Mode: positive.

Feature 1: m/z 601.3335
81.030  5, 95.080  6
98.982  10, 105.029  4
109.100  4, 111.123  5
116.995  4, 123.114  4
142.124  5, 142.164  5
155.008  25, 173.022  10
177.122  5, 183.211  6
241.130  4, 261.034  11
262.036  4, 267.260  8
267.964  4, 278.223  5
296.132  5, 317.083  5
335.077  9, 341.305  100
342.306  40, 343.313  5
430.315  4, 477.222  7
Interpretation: Probably LPI 18:0, C27H53O12P, as [M+H]+. Estimated probability 0.73. Retention time: 7.1 min.
Fragment ions: 109.100: C8H13+ | 173.022: C3H10O6P+ | 183.211: C13H27+ | 241.130: C9H21O7+ | 341.305: C21H41O3+

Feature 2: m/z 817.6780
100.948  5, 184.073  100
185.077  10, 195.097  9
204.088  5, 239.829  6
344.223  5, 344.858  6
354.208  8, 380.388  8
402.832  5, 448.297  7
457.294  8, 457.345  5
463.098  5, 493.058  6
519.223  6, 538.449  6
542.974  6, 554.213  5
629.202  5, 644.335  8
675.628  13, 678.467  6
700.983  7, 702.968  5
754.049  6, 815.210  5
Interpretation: A weak lead: PC O-38:2, C46H90NO7P, [M+NH4]+. Estimated probability 0.58. Retention time: 7.5 min.
Fragment ions: 184.073: C5H15NO4P+ | 344.223: C21H30NO3+ | 380.388: C25H50NO+ | 457.345: C26H50O4P+

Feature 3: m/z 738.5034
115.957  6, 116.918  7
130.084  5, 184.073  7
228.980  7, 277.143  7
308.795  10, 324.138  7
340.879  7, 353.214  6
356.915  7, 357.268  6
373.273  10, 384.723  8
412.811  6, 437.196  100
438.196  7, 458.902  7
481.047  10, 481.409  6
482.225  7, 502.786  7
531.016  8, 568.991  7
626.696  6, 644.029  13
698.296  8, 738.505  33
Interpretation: Ion formula probably C41H73NO8P+. Retention time: 6.2 min.
Fragment ions: 184.073: C5H15NO4P+ | 277.143: C16H21O4+ | 373.273: C24H37O3+ | 738.505: C41H73NO8P+ (precursor)

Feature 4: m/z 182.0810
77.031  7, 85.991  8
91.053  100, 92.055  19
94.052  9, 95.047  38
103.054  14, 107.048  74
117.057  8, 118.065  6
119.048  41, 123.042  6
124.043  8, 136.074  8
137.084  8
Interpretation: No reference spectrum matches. No formula scored well. Neutral losses: C2H5NO2 to 107.048. Small ions: 118.065 C8H8N+. Retention time: 0.3 min.

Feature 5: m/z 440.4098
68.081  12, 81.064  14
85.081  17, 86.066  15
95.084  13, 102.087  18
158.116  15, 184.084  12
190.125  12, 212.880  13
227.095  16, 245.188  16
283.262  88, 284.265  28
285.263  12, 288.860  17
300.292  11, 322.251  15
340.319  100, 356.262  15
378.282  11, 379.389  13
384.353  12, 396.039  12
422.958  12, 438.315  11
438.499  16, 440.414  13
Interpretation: Ion formula probably C27H54NO3+. Some main peaks are unassigned, so the spectrum may be mixed. Retention time: 7.7 min.

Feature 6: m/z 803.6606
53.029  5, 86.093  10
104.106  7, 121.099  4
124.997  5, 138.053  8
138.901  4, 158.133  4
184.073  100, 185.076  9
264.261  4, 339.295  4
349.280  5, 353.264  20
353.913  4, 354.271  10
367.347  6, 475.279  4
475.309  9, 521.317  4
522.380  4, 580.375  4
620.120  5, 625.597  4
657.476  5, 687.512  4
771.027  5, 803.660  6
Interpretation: Ion formula probably C45H92N2O7P+. Estimated probability 0.65. Retention time: 8.4 min.
Fragment ions: 104.106: C5H14NO+ | 121.099: C4H13N2O2+ | 124.997: C4HN2O3+ | 184.073: C5H15NO4P+ | 625.597: C43H77O2+ (C2H15N2O5P lost) | 803.660: C45H92N2O7P+ (precursor)

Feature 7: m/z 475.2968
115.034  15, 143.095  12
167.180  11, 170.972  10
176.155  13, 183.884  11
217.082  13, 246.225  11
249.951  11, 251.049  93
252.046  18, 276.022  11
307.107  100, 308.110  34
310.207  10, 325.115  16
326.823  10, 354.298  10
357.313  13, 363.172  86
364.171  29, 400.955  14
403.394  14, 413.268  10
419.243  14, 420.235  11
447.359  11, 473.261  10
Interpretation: Ion formula probably C28H44O4P+. Retention time: 8.2 min.

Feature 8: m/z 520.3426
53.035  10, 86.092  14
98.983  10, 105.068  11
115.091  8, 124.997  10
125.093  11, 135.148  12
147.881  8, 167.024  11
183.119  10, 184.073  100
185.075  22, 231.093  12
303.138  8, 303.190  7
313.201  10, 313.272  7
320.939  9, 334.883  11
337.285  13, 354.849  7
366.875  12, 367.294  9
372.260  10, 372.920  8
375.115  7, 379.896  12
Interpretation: A weak lead: LPC 18:2, C26H50NO7P, [M+H]+. Estimated probability 0.58. Retention time: 6.4 min.
Fragment ions: 98.983: H4O4P+ | 184.073: C5H15NO4P+ | 303.138: C14H24O5P+ | 313.272: C19H37O3+ | 337.285: C18H42O3P+ (C8H9NO4 lost) | 367.294: C19H44O4P+ (C7H7NO3 lost)

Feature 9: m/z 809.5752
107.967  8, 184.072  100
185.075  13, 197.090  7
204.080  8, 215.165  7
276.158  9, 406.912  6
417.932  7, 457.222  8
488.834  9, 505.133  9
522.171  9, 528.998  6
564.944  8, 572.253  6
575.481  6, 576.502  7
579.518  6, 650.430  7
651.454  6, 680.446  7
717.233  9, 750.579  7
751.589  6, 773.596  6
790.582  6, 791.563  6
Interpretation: Ion formula probably C42H83NO11P+. What was isolated is the M+1 isotope of that ion. Estimated probability 0.66. Retention time: 7.9 min.

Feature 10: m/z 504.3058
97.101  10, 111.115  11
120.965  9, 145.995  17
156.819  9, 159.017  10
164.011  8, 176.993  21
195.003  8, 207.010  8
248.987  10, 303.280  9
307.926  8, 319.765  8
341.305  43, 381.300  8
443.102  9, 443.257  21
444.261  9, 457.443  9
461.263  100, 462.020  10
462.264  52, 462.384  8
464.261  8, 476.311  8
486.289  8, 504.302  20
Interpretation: A weak lead: LPE 18:0, C23H48NO7P, [M+Na]+. Estimated probability 0.65. Retention time: 7.3 min.
Fragment ions: 97.101: C7H13+ | 195.003: C3H9NaO6P+ | 341.305: C21H41O3+ (C2H7NNaO4P lost) | 443.257: C21H41NaO6P+ (C2H7NO lost) | 461.263: C21H43NaO7P+ (C2H5N lost) | 476.311: C22H48NNaO6P+ (CO lost) | 504.302: C23H48NNaO7P+ (precursor)

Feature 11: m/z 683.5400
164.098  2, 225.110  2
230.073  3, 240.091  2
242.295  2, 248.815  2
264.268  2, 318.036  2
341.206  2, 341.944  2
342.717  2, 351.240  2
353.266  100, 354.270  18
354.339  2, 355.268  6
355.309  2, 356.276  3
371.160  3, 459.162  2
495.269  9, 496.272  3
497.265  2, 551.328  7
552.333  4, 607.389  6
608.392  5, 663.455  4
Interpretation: Ion formula C38H76NaO8+; adduct and structure open. This scan alone may not settle the call. Estimated probability 0.94. Retention time: 8.4 min.

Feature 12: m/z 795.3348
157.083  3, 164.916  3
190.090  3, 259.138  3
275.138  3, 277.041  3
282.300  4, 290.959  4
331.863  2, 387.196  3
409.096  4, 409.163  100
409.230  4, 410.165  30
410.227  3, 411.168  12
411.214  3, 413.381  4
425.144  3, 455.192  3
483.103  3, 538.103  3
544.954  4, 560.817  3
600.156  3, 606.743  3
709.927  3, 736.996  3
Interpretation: Ion formula probably C44H52NaO12+. This ion alone may not settle the call. Estimated probability 0.72. Retention time: 5.6 min.

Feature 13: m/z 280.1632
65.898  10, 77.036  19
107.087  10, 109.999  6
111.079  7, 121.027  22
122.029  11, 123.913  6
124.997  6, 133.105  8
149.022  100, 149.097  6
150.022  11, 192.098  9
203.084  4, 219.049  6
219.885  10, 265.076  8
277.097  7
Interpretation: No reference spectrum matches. No formula scored well. Small ions: 107.087 C8H11+. Retention time: 7.4 min.

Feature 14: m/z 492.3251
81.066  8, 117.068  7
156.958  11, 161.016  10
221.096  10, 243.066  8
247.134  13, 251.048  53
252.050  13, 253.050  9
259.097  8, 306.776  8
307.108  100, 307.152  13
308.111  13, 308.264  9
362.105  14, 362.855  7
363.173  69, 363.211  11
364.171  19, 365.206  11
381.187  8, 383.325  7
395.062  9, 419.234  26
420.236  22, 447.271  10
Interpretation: Ion formula probably C30H42N3O3+. This scan alone may not settle the call. Estimated probability 0.75. Retention time: 8.3 min.
Fragment ions: 221.096: C16H13O+ | 247.134: C15H19O3+ | 307.108: C18H15N2O3+ (C12H27N lost) | 363.173: C22H23N2O3+ (C8H19N lost) | 363.211: C28H27+ (C2H15N3O3 lost) | 419.234: C26H31N2O3+ (C4H11N lost)

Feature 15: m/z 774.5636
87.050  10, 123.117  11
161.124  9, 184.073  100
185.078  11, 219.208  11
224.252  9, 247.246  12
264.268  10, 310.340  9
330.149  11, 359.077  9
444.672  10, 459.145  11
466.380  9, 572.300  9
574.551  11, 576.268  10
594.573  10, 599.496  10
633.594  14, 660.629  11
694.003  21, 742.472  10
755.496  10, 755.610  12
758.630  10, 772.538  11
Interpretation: Ion formula probably C42H81NO9P+. Retention time: 8.2 min.

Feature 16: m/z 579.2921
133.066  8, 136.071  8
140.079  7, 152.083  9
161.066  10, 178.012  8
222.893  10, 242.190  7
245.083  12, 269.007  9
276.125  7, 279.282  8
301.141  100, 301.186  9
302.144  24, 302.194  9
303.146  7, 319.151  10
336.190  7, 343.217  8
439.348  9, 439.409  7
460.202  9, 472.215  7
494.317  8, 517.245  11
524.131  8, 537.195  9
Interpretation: Ion formula probably C32H44NaO8+. This scan alone may not settle the call. Estimated probability 0.69. Retention time: 7.3 min.
Fragment ions: 245.083: C14H13O4+

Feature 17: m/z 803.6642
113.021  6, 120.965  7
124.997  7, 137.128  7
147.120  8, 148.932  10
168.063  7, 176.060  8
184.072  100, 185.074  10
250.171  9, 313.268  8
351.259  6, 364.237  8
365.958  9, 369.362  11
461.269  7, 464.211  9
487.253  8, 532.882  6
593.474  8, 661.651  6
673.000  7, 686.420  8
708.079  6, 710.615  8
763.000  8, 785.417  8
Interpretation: Ion formula probably C45H92N2O7P+. Estimated probability 0.59. Retention time: 8.0 min.
Fragment ions: 124.997: C4HN2O3+ | 184.072: C5H15NO4P+

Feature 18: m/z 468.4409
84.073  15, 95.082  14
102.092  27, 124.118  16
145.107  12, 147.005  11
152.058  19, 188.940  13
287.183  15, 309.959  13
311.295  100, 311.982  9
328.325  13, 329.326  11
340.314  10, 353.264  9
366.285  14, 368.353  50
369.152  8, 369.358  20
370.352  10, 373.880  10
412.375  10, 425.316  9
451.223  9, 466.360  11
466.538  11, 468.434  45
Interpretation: Ion formula probably C29H58NO3+. Estimated probability 0.83. Retention time: 8.4 min.
Fragment ions: 102.092: C5H12NO+ | 311.295: C20H39O2+ (C9H19NO lost) | 368.353: C23H46NO2+ (C6H12O lost) | 412.375: C25H50NO3+ (C4H8 lost)

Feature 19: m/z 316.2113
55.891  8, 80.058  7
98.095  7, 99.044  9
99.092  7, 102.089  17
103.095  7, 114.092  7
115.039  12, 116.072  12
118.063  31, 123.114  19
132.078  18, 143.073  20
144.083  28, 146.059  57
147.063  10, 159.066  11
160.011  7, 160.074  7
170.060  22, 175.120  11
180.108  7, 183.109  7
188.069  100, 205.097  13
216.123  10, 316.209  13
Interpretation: Ion formula probably C16H30NO5+. The call may need more than this one scan. Estimated probability 0.75. Retention time: 0.7 min.
Fragment ions: 99.044: C5H7O2+ | 114.092: C6H12NO+ | 115.039: C5H7O3+ | 146.059: C9H8NO+ (C7H22O4 lost) | 159.066: C7H11O4+ (C9H19NO lost) | 216.123: C10H18NO4+ (C6H12O lost) | 316.209: C16H30NO5+ (precursor)
Possible structures for C16H29NO5 [M+H]+ (probability): 27% COC(=O)CCC(=O)OCCN1C(C)(C)CC(O)CC1(C)C | 3% C=C(CC(=O)OC)OOCCN1C(C)(C)CC(O)CC1(C)C | 70% something else

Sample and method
Acquired on: maXis
Study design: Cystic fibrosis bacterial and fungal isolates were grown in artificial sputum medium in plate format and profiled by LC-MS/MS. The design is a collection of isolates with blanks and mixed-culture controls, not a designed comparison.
Run type: blank
Data set: CF Strains ASM Media
Accession: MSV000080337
